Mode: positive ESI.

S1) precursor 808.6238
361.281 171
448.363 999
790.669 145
The ion is C47H87NO7P+. A better scan would help confirm this. Eluted at 24.1 min.

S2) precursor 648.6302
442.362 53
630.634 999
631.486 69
The ion is C42H82NO3+. A better scan would help confirm this. Eluted at 24.6 min.

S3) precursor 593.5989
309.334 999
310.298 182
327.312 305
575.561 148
Best ion formula, uncertain: C38H77N2O2+. Much of the strong signal is not assigned to this ion. Eluted at 24.1 min.

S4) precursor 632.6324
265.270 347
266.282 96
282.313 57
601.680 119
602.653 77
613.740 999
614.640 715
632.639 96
The ion is C42H82NO2+. A better scan would help confirm this. Much of the strong signal is not assigned to this ion. Eluted at 24.5 min.

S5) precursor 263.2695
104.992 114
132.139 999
Best ion formula, uncertain: C14H35N2O2+. Estimated probability 0.74. Eluted at 24.6 min.

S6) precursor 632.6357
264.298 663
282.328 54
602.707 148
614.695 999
Best ion formula, uncertain: C42H82NO2+. A better scan would help confirm this. Much of the strong signal is not assigned to this ion. Eluted at 25.4 min.

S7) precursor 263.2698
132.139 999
Best ion formula, uncertain: C14H35N2O2+. Estimated probability 0.74. Eluted at 25.4 min.

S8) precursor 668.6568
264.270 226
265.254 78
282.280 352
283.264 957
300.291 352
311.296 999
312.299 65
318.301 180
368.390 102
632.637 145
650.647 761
Probably Cer 42:0;O3, C42H85NO4, as [M+H]+. Estimated probability 0.75. Eluted at 24.9 min.

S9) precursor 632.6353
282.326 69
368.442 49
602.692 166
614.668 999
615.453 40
The ion is C42H82NO2+. A better scan would help confirm this. Much of the strong signal is not assigned to this ion. Eluted at 25.3 min.

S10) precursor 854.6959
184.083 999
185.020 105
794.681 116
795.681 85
Best ion formula, uncertain: C50H95NO7P+. What was isolated is the M+2 isotope of that ion. Eluted at 24.0 min.

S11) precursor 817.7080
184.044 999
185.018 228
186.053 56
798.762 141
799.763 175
A weak lead: SM 42:1;O2, C47H95N2O6P, [M+H]+. What was isolated is the M+2 isotope of that ion. Estimated probability 0.61. Eluted at 24.1 min.

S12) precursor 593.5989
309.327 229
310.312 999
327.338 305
[M+H]+ of C38H76N2O2; probably CCCCCCCCCCCCCCCCCC(=O)NCCNC(=O)CCCCCCCCCCCCCCCCC or a near isomer. Likely class: Fatty Acyls. Estimated probability 0.75. Eluted at 24.1 min.
Possible structures for C38H76N2O2 [M+H]+ (probability): CCCCCCCCCCCCCCCCCC(=O)NCCNC(=O)CCCCCCCCCCCCCCCCC: 75% | not listed: 25%

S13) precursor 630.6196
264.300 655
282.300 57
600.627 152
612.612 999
Best ion formula, uncertain: C42H80NO2+. A better scan would help confirm this. Eluted at 24.4 min.

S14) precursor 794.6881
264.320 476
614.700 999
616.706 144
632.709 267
The ion is C48H92NO7+. A better scan would help confirm this. Eluted at 24.4 min.

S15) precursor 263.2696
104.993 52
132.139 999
Best ion formula, uncertain: C14H35N2O2+. Estimated probability 0.74. Eluted at 24.9 min.

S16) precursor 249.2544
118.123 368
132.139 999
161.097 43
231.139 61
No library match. No confident formula. Fragments with one fitting formula: 132.139 C7H18NO+, 118.123 C6H16NO+. Eluted at 25.0 min.

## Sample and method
Organism or sample type: Homo sapiens
Acquired on: LTQ Velos ETD
Clinical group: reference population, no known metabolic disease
Material: blood plasma
Method: LC-MS/MS lipidomics positive mode
Data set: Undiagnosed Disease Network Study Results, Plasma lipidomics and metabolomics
